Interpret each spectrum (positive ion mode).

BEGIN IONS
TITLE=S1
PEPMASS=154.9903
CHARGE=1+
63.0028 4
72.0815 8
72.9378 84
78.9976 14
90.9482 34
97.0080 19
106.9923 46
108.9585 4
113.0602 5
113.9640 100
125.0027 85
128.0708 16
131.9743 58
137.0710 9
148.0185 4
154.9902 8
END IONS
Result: Likely iron adduct ion: FeC4H7N2O+. Estimated probability 0.90. Observed at 453 s.

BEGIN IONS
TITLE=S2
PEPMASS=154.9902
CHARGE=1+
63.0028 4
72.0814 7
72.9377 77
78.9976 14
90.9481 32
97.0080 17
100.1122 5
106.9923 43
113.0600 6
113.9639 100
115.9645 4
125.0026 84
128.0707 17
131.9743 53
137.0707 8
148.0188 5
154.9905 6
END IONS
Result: Likely iron adduct ion: FeC4H7N2O+. Estimated probability 0.90. Observed at 459 s.

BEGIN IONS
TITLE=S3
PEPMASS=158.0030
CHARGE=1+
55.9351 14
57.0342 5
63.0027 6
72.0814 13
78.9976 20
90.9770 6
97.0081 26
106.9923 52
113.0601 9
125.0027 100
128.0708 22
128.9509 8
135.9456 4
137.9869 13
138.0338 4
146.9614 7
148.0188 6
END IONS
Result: Unknown. Observed at 448 s.

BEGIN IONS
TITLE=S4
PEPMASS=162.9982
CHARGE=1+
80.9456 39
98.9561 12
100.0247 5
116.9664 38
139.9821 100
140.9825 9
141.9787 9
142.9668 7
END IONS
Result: Likely inorganic or metal-containing ion. Estimated probability 0.80. Observed at 450 s.

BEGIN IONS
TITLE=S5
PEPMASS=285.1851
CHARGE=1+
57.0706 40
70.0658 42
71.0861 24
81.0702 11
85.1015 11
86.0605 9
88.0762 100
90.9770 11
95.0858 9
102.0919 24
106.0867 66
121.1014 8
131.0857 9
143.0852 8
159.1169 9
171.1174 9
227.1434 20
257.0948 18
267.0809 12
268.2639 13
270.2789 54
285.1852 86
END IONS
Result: Low-mass fragments fit 171.1174 C13H15+, 159.1169 C12H15+, 131.0857 C10H11+, 106.0867 C4H12NO2+, 95.0858 C7H11+, 85.1015 C6H13+, 81.0702 C6H9+, 71.0861 C5H11+. Observed at 449 s.

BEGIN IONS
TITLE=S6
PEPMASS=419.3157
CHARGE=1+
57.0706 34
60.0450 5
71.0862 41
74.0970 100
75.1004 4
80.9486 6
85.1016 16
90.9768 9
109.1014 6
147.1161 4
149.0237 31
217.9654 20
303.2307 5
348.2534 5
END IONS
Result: C26H43O4+; most likely C26H42O4 as [M+H]+. No structure assigned. Likely class: Benzene and substituted derivatives. Estimated probability 0.97. Observed at 454 s.
Fragment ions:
  149.0237 = C8H5O3+
  109.1014 = C8H13+
  85.1016 = C6H13+
  71.0862 = C5H11+
  57.0706 = C4H9+
Structure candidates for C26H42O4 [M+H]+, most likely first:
  Diisononyl phthalate, CC(C)CCCCCCOC(=O)c1ccccc1C(=O)OCCCCCCC(C)C (0.30)
  Bis(3,5,5-trimethylhexyl) phthalate, CC(CCOC(=O)c1ccccc1C(=O)OCCC(C)CC(C)(C)C)CC(C)(C)C (0.06)
  CC(C)CCCCCCCOC(=O)c1ccccc1C(=O)OCCCCCC(C)C (0.03)
  other (0.61)

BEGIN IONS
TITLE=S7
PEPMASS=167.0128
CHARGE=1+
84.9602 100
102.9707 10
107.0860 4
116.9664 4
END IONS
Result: Likely inorganic or metal-containing ion. Estimated probability 0.80. Observed at 458 s.

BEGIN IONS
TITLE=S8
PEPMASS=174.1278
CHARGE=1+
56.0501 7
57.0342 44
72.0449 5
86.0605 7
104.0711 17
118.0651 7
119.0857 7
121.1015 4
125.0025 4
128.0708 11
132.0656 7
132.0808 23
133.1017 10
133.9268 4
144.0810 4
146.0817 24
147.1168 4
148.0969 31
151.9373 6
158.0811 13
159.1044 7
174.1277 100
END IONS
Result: Tentative composition C12H16N+. Observed at 452 s.

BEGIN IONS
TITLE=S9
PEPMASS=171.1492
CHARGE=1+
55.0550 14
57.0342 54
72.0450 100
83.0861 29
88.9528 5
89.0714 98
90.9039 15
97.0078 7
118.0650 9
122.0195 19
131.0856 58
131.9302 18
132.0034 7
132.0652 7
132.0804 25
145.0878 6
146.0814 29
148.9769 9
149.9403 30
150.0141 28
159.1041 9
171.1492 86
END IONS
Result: C9H19N2O+; most likely C9H18N2O as [M+H]+. No structure assigned. Estimated probability 0.72. Observed at 455 s.
Fragment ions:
  171.1492 = C9H19N2O+ (precursor)
  89.0714 = C3H9N2O+
  83.0861 = C6H11+
  72.0450 = C3H6NO+
  57.0342 = C3H5O+
  55.0550 = C4H7+

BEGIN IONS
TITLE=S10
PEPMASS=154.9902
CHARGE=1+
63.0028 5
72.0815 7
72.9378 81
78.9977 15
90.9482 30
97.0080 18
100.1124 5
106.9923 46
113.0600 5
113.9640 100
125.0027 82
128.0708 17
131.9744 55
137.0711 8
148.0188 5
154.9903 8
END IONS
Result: Likely iron adduct ion: FeC4H7N2O+. Estimated probability 0.90. Observed at 447 s.

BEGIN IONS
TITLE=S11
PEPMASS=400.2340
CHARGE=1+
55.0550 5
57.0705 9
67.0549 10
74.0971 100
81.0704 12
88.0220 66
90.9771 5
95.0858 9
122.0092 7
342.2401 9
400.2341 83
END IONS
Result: Tentative composition C20H34NO7+. This scan alone may not settle the call. Estimated probability 0.81. Observed at 447 s.
Fragment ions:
  400.2341 = C20H34NO7+ (precursor)
  95.0858 = C7H11+
  81.0704 = C6H9+
  67.0549 = C5H7+
  57.0705 = C4H9+
  55.0550 = C4H7+

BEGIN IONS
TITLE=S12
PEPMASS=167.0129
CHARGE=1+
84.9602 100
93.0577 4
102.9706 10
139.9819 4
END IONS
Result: Likely inorganic or metal-containing ion. Estimated probability 0.80. Observed at 453 s.

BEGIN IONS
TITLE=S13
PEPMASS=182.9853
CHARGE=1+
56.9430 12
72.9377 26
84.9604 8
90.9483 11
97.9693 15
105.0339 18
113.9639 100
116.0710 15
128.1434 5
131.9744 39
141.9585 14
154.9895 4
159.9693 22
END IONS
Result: Likely inorganic or metal-containing ion. Estimated probability 0.80. Observed at 449 s.

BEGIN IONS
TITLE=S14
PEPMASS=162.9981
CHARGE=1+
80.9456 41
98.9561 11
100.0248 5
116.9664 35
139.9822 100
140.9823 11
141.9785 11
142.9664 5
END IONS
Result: Likely inorganic or metal-containing ion. Estimated probability 0.80. Observed at 445 s.

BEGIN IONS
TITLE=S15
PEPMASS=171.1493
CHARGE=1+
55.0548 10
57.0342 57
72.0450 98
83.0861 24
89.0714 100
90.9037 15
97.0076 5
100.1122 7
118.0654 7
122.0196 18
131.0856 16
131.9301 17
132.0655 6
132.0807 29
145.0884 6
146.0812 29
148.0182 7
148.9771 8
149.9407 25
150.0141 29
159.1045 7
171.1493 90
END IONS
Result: C9H19N2O+; most likely C9H18N2O as [M+H]+. No structure assigned. Estimated probability 0.72. Observed at 449 s.
Fragment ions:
  171.1493 = C9H19N2O+ (precursor)
  100.1122 = C6H14N+
  89.0714 = C3H9N2O+
  83.0861 = C6H11+
  72.0450 = C3H6NO+
  57.0342 = C3H5O+
  55.0548 = C4H7+

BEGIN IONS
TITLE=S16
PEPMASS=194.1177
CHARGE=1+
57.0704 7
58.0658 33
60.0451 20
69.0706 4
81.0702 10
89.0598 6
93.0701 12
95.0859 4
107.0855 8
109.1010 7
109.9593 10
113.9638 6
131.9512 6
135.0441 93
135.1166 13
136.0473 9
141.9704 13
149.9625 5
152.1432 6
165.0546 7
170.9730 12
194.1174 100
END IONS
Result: C11H16NO2+; most likely C11H15NO2 as [M+H]+. No structure assigned. Estimated probability 0.82. Observed at 448 s.
Fragment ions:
  194.1174 = C11H16NO2+ (precursor)
  135.1166 = C10H15+
  135.0441 = C8H7O2+
  109.1010 = C8H13+
  107.0855 = C8H11+
  95.0859 = C7H11+
  93.0701 = C7H9+
  81.0702 = C6H9+
  69.0706 = C5H9+
  60.0451 = C2H6NO+
  58.0658 = C3H8N+
  57.0704 = C4H9+

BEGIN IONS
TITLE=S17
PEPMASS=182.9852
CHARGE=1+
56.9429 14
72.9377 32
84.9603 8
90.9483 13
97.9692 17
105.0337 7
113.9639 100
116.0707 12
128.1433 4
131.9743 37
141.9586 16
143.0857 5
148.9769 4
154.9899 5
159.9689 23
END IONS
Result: Likely inorganic or metal-containing ion. Estimated probability 0.80. Observed at 455 s.

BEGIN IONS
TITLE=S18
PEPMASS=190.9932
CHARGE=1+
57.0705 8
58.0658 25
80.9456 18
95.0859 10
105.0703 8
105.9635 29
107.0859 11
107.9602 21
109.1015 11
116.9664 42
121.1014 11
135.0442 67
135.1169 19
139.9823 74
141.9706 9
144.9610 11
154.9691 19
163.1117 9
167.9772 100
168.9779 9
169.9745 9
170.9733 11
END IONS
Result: Likely inorganic or metal-containing ion. Estimated probability 0.80. Observed at 449 s.

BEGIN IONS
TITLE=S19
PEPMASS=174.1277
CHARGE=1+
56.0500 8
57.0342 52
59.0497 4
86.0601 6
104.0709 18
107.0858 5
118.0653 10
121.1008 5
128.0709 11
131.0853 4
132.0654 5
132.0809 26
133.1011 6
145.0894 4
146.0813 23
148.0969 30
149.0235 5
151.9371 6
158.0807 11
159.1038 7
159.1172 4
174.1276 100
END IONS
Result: Tentative composition C12H16N+. Observed at 458 s.

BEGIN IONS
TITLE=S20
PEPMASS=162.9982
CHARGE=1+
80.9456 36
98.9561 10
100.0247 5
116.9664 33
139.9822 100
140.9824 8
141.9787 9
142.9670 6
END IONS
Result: Likely inorganic or metal-containing ion. Estimated probability 0.80. Observed at 456 s.

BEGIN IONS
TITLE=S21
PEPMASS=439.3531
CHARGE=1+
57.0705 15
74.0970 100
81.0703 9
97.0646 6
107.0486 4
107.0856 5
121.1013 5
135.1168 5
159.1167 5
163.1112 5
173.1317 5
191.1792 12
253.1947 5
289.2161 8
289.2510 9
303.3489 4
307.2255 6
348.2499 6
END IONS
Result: Ranked ion formulas (unconfirmed): C25H47N2O4+, score 0.47. Low-mass fragments fit 135.1168 C10H15+, 107.0856 C8H11+, 97.0646 C6H9O+, 81.0703 C6H9+, 74.0970 C4H12N+. Observed at 445 s.

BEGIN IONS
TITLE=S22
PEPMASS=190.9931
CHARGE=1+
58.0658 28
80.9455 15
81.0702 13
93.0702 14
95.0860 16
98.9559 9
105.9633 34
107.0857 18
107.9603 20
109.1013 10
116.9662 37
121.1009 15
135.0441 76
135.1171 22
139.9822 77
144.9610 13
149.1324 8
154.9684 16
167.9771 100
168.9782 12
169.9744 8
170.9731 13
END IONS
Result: Likely inorganic or metal-containing ion. Estimated probability 0.80. Observed at 457 s.

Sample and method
Source given for the study: environmental samples
Instrument: Q Exactive HF
Preparation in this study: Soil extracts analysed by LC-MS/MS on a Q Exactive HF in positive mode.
Material: forest soil
Setting: forest
Method: positive mode LC-MS/MS, Q Exactive HF
Dataset: Tuebingen Forest Soil Meta-Metabolome
Tags: Soil, Meta-Metabolome
